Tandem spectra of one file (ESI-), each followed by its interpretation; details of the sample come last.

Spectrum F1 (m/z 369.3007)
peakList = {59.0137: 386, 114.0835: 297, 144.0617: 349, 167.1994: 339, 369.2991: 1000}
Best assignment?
The ion is C22H41O4-. The spectrum may be mixed. It comes off at 270 s. Energy setting: 30.

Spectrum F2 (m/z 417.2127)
peakList = {52.9586: 61, 59.0138: (1000, "C2H3O2-"), 85.0658: (76, "C5H9O-"), 87.0089: (99, "C3H3O3-"), 304.9821: 66, 314.8293: 65}
What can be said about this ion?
Tentative composition C20H33O9-. The spectrum may be mixed. It comes off at 270 s. Energy setting: 30.

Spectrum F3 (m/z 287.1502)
peakList = {59.0138: (1000, "C2H3O2-"), 87.0092: (72, "C3H3O3-"), 227.9736: 135, 287.1503: (76, "precursor")}
Identity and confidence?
Tentative composition C14H23O6-. The spectrum may be mixed. It comes off at 271 s. Energy setting: 30.

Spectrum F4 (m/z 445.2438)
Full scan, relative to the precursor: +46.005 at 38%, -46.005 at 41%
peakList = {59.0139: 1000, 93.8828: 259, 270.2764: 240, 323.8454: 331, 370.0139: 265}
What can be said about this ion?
Tentative composition C22H37O9-. This scan alone may not settle the call. Some main peaks are unassigned, so the spectrum may be mixed. It comes off at 270 s. Energy setting: 30.

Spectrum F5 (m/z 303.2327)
peakList = {57.0348: (148, "C3H5O-"), 59.0139: (819, "C2H3O2-"), 87.0087: 353, 186.1074: 152, 206.0526: 160, 303.2332: (1000, "precursor")}
Best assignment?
Tentative composition C20H31O2-. The spectrum may be mixed. It comes off at 270 s. Energy setting: 30.

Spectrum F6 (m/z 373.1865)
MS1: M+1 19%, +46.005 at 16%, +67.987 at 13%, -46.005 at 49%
peakList = {59.0137: (1000, "C2H3O2-"), 68.0567: 182, 87.0087: (299, "C3H3O3-"), 91.1184: 180, 195.0098: 177, 305.2525: 209, 373.1828: (245, "precursor")}
Annotation?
Tentative composition C18H29O8-. It comes off at 271 s. Energy setting: 30.

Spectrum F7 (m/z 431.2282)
peakList = {55.9706: 215, 59.0139: (1000, "C2H3O2-"), 87.0087: (555, "C3H3O3-"), 129.0727: 230, 312.9086: 233}
Best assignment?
Tentative composition C21H35O9-. The spectrum may be mixed. It comes off at 270 s. Energy setting: 30.

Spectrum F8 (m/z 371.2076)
peakList = {59.0139: (1000, "C2H3O2-"), 244.0836: 286, 337.9045: 249, 371.2075: (624, "precursor")}
What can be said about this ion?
The ion is C19H31O7-. This scan alone may not settle the call. The spectrum may be mixed. It comes off at 269 s. Energy setting: 30.

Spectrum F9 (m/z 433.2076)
peakList = {59.0138: (885, "C2H3O2-"), 73.0295: (136, "C3H5O2-"), 85.1138: 149, 86.0251: 125, 87.0089: (220, "C3H3O3-"), 219.0512: (1000, "C8H11O7-"), 310.2762: 242, 311.2782: 299, 317.2981: 146}
Which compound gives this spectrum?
The ion is C20H33O10-. This scan alone may not settle the call. The spectrum may be mixed. It comes off at 270 s. Energy setting: 30.

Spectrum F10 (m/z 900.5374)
peakList = {209.0986: 193, 255.2138: 248, 267.2316: 271, 299.0248: 238, 301.2169: (1000, "C20H29O2-"), 303.2340: 467, 315.1949: (200, "C13H32O6P-"), 317.2141: (322, "C23H27N-•"), 464.3169: (231, "C30H42NO3-"), 663.1183: 189, 826.5209: 314}
What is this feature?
Likely the lipid PC 40:10;O (C48H76NO9P, [M+CH3COO]-). This scan alone may not settle the call. It comes off at 269 s. Energy setting: 30.

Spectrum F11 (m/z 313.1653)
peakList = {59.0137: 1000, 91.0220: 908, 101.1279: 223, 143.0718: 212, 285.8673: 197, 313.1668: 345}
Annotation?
Tentative composition C16H25O6-. This scan alone may not settle the call. The spectrum may be mixed. It comes off at 270 s. Energy setting: 30.

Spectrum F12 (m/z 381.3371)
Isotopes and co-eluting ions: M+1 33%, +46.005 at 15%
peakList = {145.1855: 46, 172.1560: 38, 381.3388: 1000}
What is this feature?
Tentative composition C24H45O3-. This scan alone may not settle the call. It comes off at 271 s. Energy setting: 30.

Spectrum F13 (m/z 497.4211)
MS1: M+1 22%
peakList = {59.0138: (626, "C2H3O2-"), 87.0094: (327, "C3H3O3-"), 236.8860: 278, 463.4191: 663, 479.4116: (1000, "C30H55O4-")}
Annotation?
Tentative composition C30H57O5-. It comes off at 269 s. Energy setting: 30.

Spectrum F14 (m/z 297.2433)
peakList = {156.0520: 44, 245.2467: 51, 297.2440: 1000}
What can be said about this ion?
Tentative composition C18H33O3-. This scan alone may not settle the call. The spectrum may be mixed. It comes off at 270 s. Energy setting: 30.

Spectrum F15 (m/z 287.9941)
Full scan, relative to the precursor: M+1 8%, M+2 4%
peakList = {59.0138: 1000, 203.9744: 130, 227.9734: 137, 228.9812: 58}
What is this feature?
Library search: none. Candidate ion formulas, none certain: C8H8N3O5P2-, score 0.69. If right, neutral C8H9N3O5P2, [M-H]-. Under C8H8N3O5P2-: assigned ions: 227.9734 C6H4N3O3P2-, 59.0138 C2H3O2-. Neutral losses: C2H4O2 to 227.9734. It comes off at 270 s. Energy setting: 30.

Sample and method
Sample origin: Caenorhabditis elegans
Mass spectrometer: Thermo Orbitrap ID-X Tribrid
Genotype: wild type
Method: negative mode lipidomics, C18
Medium: NGM plates with OP50, 51 mM NaCl
Material: whole worms (day 1 adults)
Time: day 1 adult
Sample: sample source: C.Elegans tissue
Title: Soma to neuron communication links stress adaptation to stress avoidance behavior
